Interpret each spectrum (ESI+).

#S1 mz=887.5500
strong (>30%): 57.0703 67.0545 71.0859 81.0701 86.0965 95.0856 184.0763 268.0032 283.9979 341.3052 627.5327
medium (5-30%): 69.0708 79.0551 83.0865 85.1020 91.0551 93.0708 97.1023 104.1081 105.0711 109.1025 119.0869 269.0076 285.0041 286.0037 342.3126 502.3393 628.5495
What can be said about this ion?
No formula scored well. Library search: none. RT = 5.5 min

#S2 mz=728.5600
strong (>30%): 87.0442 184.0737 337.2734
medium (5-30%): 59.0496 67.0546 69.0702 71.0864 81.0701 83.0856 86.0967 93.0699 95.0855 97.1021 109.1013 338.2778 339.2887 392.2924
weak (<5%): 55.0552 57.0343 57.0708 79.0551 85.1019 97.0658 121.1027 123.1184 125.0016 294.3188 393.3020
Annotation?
Ion formula probably C41H79NO7P+. RT = 5.5 min

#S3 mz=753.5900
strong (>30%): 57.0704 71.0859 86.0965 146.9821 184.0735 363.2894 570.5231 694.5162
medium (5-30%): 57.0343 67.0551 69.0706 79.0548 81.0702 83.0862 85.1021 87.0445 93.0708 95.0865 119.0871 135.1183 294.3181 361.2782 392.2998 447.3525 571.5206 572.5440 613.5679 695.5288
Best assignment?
Losses from the precursor: C3H9N to 694.5162. The ion is C41H83N2NaO6P+. This scan alone may not settle the call. RT = 5.5 min

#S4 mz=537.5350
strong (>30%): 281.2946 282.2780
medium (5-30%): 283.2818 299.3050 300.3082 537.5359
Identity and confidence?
Tentatively N-[2-(hexadecanoylamino)ethyl]hexadecanamide, CCCCCCCCCCCCCCCC(=O)NCCNC(=O)CCCCCCCCCCCCCCC or a related isomer (C34H68N2O2, [M+H]+). Class: Fatty Acyls. RT = 5.5 min.
Chance of each structure for C34H68N2O2 [M+H]+: N-[2-(hexadecanoylamino)ethyl]hexadecanamide, CCCCCCCCCCCCCCCC(=O)NCCNC(=O)CCCCCCCCCCCCCCC, p=0.68; not listed, p=0.32

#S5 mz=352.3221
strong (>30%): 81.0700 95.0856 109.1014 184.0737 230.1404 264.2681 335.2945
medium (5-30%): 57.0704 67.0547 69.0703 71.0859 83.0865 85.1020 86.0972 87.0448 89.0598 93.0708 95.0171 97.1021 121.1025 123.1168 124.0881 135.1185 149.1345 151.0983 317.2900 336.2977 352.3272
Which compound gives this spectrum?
Losses from the precursor: NH3 to 335.2945. No formula scored well. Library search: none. RT = 5.5 min

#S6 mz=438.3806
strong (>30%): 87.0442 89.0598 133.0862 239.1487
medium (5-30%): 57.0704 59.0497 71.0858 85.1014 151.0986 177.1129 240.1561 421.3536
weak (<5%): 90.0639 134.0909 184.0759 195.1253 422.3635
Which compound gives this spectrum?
Likely formula C23H48O6 ([M+NH4]+, ion C23H52NO6+). Class: Organooxygen compounds. RT = 5.5 min.
Chance of each structure for C23H48O6 [M+NH4]+: 2-[2-[2-[2-(2-tridecoxyethoxy)ethoxy]ethoxy]ethoxy]ethanol, CCCCCCCCCCCCCOCCOCCOCCOCCOCCO, p=0.13; CCCCCCCCCCCC(C)OCCOCCOCCOCCOCCO (in silico), p=0.08; CCCCCCCC(CCCCC)OCCOCCOCCOCCOCCO, p=0.03; not listed, p=0.76

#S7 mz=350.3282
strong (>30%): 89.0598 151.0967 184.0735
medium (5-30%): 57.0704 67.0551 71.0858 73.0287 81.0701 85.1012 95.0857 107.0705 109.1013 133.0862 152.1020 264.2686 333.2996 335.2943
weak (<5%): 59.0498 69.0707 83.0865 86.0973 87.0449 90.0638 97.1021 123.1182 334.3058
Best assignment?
No formula scored well. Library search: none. RT = 5.5 min

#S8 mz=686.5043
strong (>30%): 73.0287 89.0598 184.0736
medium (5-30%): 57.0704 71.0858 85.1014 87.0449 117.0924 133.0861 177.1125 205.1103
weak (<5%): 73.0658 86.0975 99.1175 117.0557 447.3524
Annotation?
No formula scored well. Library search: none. RT = 5.6 min

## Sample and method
Organism or sample type: Homo sapiens
Instrument: Q Exactive
Preparation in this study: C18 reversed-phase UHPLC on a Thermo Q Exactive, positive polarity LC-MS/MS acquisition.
Material: blood plasma
Method: C18 RP-UHPLC, positive mode, Q Exactive
Data set: ONR HumanStudy
